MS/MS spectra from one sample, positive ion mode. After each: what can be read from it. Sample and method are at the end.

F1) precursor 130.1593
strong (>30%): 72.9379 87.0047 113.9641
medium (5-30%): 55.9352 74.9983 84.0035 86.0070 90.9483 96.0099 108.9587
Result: Tentative composition C8H20N+. The call may need more than this one scan. Some main peaks are unassigned, so the spectrum may be mixed. RT = 24.9 min

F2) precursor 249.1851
strong (>30%): 117.0700 [C9H9+] 133.0650 [C9H9O+] 161.0960 [C11H13O+]
medium (5-30%): 59.0496 [C3H7O+] 79.0546 [C6H7+] 91.0544 [C7H7+] 103.0545 [C8H7+] 105.0703 [C8H9+] 133.1019 [C10H13+] 150.0678 [C9H10O2+•]
Result: Likely formula C16H24O2 ([M+H]+, ion C16H25O2+). RT = 25.6 min

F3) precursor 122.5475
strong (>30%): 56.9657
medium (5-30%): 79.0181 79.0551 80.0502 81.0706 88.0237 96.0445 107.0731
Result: No confident match or formula. RT = 24.4 min

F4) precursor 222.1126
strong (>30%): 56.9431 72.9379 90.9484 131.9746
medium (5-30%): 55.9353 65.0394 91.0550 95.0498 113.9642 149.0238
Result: Tentative composition C12H16NO3+. Some main peaks are unassigned, so the spectrum may be mixed. RT = 24.5 min

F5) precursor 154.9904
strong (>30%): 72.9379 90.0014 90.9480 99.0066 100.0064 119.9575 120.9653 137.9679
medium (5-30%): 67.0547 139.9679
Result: No confident match or formula. RT = 25.9 min

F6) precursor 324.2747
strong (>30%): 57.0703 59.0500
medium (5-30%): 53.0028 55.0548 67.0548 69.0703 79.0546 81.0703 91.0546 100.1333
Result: Small ions: 91.0546 C7H7+, 81.0703 C6H9+, 79.0546 C6H7+, 69.0703 C5H9+, 67.0548 C5H7+, 57.0703 C4H9+, 55.0548 C4H7+. RT = 24.4 min

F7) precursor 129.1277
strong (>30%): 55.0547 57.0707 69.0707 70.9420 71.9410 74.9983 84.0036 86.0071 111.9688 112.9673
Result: Small ions: 55.0547 C4H7+. RT = 25.0 min

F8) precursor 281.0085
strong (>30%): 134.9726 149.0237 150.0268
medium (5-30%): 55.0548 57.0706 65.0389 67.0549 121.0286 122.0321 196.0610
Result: Small ions: 67.0549 C5H7+, 65.0389 C5H5+, 55.0548 C4H7+. RT = 25.6 min

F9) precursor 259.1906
strong (>30%): 55.0551 [C4H7+] 57.0707 [C4H9+] 83.0498 [C5H7O+] 101.0603 [C5H9O2+] 129.0550 [C6H9O3+]
medium (5-30%): 59.0496 [C3H7O+] 111.0443 [C6H7O2+] 147.0656 [C6H11O4+] 167.0734
weak (<5%): 181.8448
Result: Likely Mono(2-ethylhexyl) adipate, CCCCC(CC)COC(=O)CCCCC(=O)O or a close isomer (C14H26O4, [M+H]+). Class: Fatty Acyls. RT = 26.0 min.
Ranked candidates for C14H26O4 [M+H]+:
- Mono(2-ethylhexyl) adipate, CCCCC(CC)COC(=O)CCCCC(=O)O, p=38%
- Diisobutyl adipate, CC(C)COC(=O)CCCCC(=O)OCC(C)C, p=4%
- other, p=58%

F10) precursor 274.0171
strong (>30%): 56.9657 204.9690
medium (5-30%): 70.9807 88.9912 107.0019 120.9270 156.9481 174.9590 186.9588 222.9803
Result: Likely inorganic or metal-containing ion. RT = 25.1 min

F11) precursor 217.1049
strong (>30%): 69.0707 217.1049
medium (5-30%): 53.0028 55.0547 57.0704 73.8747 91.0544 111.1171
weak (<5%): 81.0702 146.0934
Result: Small ions: 91.0544 C7H7+, 57.0704 C4H9+, 55.0547 C4H7+. RT = 24.9 min

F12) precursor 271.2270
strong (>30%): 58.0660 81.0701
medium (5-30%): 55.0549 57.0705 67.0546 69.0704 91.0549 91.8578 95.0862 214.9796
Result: Tentative composition C16H31O3+. The call may need more than this one scan. Some main peaks are unassigned, so the spectrum may be mixed. RT = 25.5 min

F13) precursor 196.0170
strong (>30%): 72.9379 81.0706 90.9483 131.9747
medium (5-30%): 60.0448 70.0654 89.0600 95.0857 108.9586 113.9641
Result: Likely inorganic or metal-containing ion. This scan alone may not settle the call. RT = 25.7 min

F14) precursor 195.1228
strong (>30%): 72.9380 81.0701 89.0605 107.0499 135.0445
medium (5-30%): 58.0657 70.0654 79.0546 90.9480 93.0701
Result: Small ions: 70.0654 C4H8N+, 58.0657 C3H8N+. Possible markers: 70.0654 (proline immonium). RT = 26.1 min

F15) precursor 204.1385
strong (>30%): 188.1071 [C12H14NO+] 189.1131 204.1385 [C13H18NO+ (precursor)]
medium (5-30%): 65.0394 [C5H5+] 72.9375 91.0542 [C7H7+] 119.0862 [C9H11+] 149.0234 174.0914 [C11H12NO+] 190.1180
Result: Likely formula C13H17NO ([M+H]+, ion C13H18NO+). RT = 25.5 min

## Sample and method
Mass spectrometer: Thermo-Fisher Q-Orbitrap MS/MS
Preparation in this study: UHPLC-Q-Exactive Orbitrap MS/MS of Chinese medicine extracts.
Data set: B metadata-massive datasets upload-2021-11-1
